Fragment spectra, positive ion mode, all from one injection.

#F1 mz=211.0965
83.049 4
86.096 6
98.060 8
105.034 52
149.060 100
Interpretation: Likely 2-(2-Hydroxyethoxy)ethyl benzoate, O=C(OCCOCCO)c1ccccc1 (C11H14O4, [M+H]+). Class: Benzene and substituted derivatives. Estimated probability 0.75. RT = 164 s.
Peaks: 149.060: C9H9O2+ (piece *CCOC(=O)c1ccccc1) | 105.034: C7H5O+ benzoyl | 83.049: C5H7O+
Chance of each structure for C11H14O4 [M+H]+: 75% 2-(2-Hydroxyethoxy)ethyl benzoate, O=C(OCCOCCO)c1ccccc1 | 25% other

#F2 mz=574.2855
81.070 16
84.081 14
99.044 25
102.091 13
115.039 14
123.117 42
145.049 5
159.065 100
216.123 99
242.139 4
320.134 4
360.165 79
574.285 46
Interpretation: Best ion formula, uncertain: C27H44NO12+. Estimated probability 0.78. RT = 174 s.
Peaks: 574.285: C27H44NO12+ (precursor) | 360.165: C16H26NO8+ | 320.134: C13H22NO8+ | 242.139: C12H20NO4+ | 216.123: C10H18NO4+ | 159.065: C7H11O4+ | 145.049: C6H9O4+ | 123.117: C9H15+ | 115.039: C5H7O3+ | 102.091: C5H12NO+ | 99.044: C5H7O2+ | 84.081: C5H10N+ | 81.070: C6H9+

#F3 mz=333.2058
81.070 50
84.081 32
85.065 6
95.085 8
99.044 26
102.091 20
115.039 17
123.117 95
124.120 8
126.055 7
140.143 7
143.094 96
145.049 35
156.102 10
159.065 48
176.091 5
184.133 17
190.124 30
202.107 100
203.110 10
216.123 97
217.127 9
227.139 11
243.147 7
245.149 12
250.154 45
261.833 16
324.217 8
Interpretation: Low-mass fragments fit 140.143 C9H18N+, 126.055 C6H8NO2+, 123.117 C9H15+, 115.039 C5H7O3+, 102.091 C5H12NO+, 99.044 C5H7O2+, 95.085 C7H11+, 85.065 C5H9O+, 84.081 C5H10N+, 81.070 C6H9+. Possible markers: 84.081 (lysine or pipecolate immonium). Formula: undetermined. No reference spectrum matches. RT = 171 s

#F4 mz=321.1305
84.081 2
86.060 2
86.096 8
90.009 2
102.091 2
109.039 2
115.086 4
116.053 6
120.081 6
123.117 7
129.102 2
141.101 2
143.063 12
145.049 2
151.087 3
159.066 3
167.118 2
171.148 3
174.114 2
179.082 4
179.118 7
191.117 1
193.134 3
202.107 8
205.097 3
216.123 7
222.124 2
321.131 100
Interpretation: Low-mass fragments fit 151.087 C8H11N2O+, 129.102 C6H13N2O+, 123.117 C9H15+, 120.081 C8H10N+, 115.086 C5H11N2O+, 109.039 C5H5N2O+, 102.091 C5H12NO+, 86.096 C5H12N+, 86.060 C4H8NO+, 84.081 C5H10N+. Possible markers: 120.081 (phenylalanine immonium), 86.096 (leucine or isoleucine immonium). Formula: undetermined. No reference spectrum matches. RT = 148 s

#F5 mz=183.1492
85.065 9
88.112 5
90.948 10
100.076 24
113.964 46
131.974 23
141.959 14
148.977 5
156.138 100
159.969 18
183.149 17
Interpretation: C10H19N2O+; most likely C10H18N2O as [M+H]+. No structure assigned. A better scan would help confirm this. Estimated probability 0.89. RT = 162 s.
Peaks: 183.149: C10H19N2O+ (precursor) | 156.138: C9H18NO+ (loss of HCN) | 100.076: C5H10NO+ (loss of C5H9N) | 88.112: C5H14N+ (loss of C5H5NO) | 85.065: C5H9O+ (loss of C5H10N2)

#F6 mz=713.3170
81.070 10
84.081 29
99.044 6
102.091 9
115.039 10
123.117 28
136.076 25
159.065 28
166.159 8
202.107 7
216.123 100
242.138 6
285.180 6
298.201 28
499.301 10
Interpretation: C34H45N6O11+; most likely C34H44N6O11 as [M+H]+. No structure assigned. A better scan would help confirm this. Estimated probability 0.78. RT = 146 s.
Peaks: 298.201: C16H28NO4+ | 285.180: C14H25N2O4+ | 242.138: C12H20NO4+ | 216.123: C10H18NO4+ | 202.107: C9H16NO4+ | 166.159: C11H20N+ | 159.065: C7H11O4+ | 136.076: C8H10NO+ | 123.117: C9H15+ | 115.039: C5H7O3+ | 102.091: C5H12NO+ | 99.044: C5H7O2+ | 84.081: C5H10N+ | 81.070: C6H9+
Chance of each structure for C34H44N6O11 [M+H]+: 11% CC(C)CC(NC(=O)C1CCC(=O)N1)C(=O)NC(CO)C(=O)NC(Cc1ccc(O)cc1)C(=O)NCC(=O)NC(Cc1ccc(O)cc1)C(=O)O (in silico) | 89% other

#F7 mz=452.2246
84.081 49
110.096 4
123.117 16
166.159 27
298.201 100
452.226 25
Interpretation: Tentatively COC(=O)CCC(=O)OCCN1C(C)(C)CC(OC(=O)CCC(=O)OC)CC1(C)C (C21H35NO8, [M+Na]+). Estimated probability 0.52. RT = 145 s.
Peaks: 452.226: C21H35NNaO8+ (precursor) | 298.201: C16H28NO4+ | 166.159: C11H20N+ | 123.117: C9H15+ | 110.096: C7H12N+ | 84.081: C5H10N+
Chance of each structure for C21H35NO8 [M+Na]+: 52% COC(=O)CCC(=O)OCCN1C(C)(C)CC(OC(=O)CCC(=O)OC)CC1(C)C | 48% other

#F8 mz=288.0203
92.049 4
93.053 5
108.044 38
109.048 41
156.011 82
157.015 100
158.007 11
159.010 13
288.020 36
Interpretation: Tentatively Cc1onc(NS(=O)(=O)c2ccc(N)cc2)c1Cl (C10H10ClN3O3S, [M+H]+). Estimated probability 0.65. RT = 136 s.
Peaks: 288.020: C10H11ClN3O3S+ (precursor) | 159.010: C6H7O3S+ | 156.011: C6H6NO2S+ | 108.044: C6H6NO+ | 92.049: C6H6N+
Chance of each structure for C10H10ClN3O3S [M+H]+: 65% Cc1onc(NS(=O)(=O)c2ccc(N)cc2)c1Cl | 35% other

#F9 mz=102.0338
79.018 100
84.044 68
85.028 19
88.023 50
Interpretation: Formula: undetermined. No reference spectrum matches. RT = 155 s

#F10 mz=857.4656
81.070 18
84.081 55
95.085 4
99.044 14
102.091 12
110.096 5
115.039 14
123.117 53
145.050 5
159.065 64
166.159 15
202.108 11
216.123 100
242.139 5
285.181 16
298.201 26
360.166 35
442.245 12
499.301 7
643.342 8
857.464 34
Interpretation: Low-mass fragments fit 166.159 C11H20N+, 123.117 C9H15+, 115.039 C5H7O3+, 102.091 C5H12NO+, 84.081 C5H10N+, 81.070 C6H9+. Possible markers: 84.081 (lysine or pipecolate immonium). Formula: undetermined. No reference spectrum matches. RT = 167 s

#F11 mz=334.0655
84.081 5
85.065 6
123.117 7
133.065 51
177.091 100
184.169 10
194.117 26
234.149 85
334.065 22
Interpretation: Low-mass fragments fit 123.117 C9H15+, 85.065 C5H9O+, 84.081 C5H10N+. Formula: undetermined. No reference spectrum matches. RT = 173 s

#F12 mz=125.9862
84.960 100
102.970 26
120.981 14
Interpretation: Probably not a sample metabolite as such: calcium adduct ion, CaC3H4NO2+. Estimated probability 0.65. RT = 170 s

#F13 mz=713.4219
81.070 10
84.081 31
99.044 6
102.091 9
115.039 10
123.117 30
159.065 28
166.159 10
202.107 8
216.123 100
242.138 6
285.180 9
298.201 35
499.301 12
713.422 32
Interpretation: Best ion formula, uncertain: C36H61N2O12+. Estimated probability 0.67. RT = 147 s.
Peaks: 713.422: C36H61N2O12+ (precursor) | 499.301: C25H43N2O8+ | 298.201: C16H28NO4+ | 285.180: C14H25N2O4+ | 242.138: C12H20NO4+ | 216.123: C10H18NO4+ | 202.107: C9H16NO4+ | 166.159: C11H20N+ | 159.065: C7H11O4+ | 123.117: C9H15+ | 115.039: C5H7O3+ | 102.091: C5H12NO+ | 99.044: C5H7O2+ | 84.081: C5H10N+ | 81.070: C6H9+

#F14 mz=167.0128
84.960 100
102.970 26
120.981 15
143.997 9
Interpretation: Likely inorganic or metal-containing ion. Estimated probability 0.80. RT = 160 s

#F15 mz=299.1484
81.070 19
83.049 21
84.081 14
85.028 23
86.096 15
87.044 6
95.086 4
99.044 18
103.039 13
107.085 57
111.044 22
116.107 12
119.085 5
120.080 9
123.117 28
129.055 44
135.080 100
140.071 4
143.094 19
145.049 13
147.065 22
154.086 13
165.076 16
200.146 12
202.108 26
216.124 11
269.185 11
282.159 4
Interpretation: Precursor loses C6H8O6 to 123.117. Low-mass fragments fit 154.086 C8H12NO2+, 129.055 C6H9O3+, 123.117 C9H15+, 120.080 C8H10N+, 116.107 C6H14NO+, 111.044 C6H7O2+, 107.085 C8H11+, 103.039 C4H7O3+, 99.044 C5H7O2+, 87.044 C4H7O2+, 86.096 C5H12N+, 85.028 C4H5O2+, 84.081 C5H10N+, 83.049 C5H7O+, 81.070 C6H9+. Formula: undetermined. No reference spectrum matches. RT = 148 s

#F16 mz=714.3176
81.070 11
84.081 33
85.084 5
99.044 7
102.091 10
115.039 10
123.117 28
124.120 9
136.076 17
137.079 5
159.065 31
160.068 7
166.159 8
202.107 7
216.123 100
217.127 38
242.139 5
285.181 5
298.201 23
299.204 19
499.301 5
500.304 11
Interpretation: Best ion formula, uncertain: C34H45N6O11+. What was isolated is the M+1 isotope of that ion. Estimated probability 0.71. RT = 146 s

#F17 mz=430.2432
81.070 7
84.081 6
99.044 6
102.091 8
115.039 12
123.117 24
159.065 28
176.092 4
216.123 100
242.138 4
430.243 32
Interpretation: Likely COC(=O)CCC(=O)OCCN1C(C)(C)CC(OC(=O)CCC(=O)OC)CC1(C)C (C21H35NO8, [M+H]+). Class: Carboxylic acids and derivatives. Estimated probability 0.78. RT = 145 s.
Peaks: 430.243: C21H36NO8+ (precursor) | 242.138: C12H20NO4+ | 216.123: C10H18NO4+ | 176.092: C7H14NO4+ | 159.065: C7H11O4+ (piece *CCOC(=O)CCC(=O)OC) | 123.117: C9H15+ | 115.039: C5H7O3+ (piece *C(=O)CCC(=O)OC) | 102.091: C5H12NO+ | 99.044: C5H7O2+ | 84.081: C5H10N+ tetrahydropyridinium (piperidine type) | 81.070: C6H9+
Chance of each structure for C21H35NO8 [M+H]+: 78% COC(=O)CCC(=O)OCCN1C(C)(C)CC(OC(=O)CCC(=O)OC)CC1(C)C | 22% other

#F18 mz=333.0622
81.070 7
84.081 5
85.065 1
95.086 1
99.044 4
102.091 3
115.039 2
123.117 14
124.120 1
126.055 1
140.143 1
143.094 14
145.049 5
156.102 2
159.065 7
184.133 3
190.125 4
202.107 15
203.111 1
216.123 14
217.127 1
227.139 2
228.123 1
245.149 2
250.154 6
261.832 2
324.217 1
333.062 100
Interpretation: The ion is C12H14N4NaO4S+. Another ion of the same compound would help confirm this. RT = 173 s

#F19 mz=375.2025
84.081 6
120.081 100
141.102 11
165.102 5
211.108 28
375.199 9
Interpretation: Best ion formula, uncertain: C19H27N4O4+. Estimated probability 0.66. RT = 154 s.
Peaks: 375.199: C19H27N4O4+ (precursor) | 211.108: C10H15N2O3+ | 165.102: C9H13N2O+ | 141.102: C7H13N2O+ | 120.081: C8H10N+ | 84.081: C5H10N+
Chance of each structure for C19H26N4O4 [M+H]+: 13% CC(C)CC1NC(=O)C(CC(=O)NC(Cc2ccccc2)C(N)=O)NC1=O (in silico) | 87% other

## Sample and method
Organism: Homo sapiens
MS platform: Q Exactive
Preparation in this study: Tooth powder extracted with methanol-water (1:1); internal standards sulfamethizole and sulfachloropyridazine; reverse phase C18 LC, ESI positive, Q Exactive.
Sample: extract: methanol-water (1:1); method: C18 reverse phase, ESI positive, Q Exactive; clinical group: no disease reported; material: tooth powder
Study: phase2 1000 teeth
Tags: Teeth, Stains
Repository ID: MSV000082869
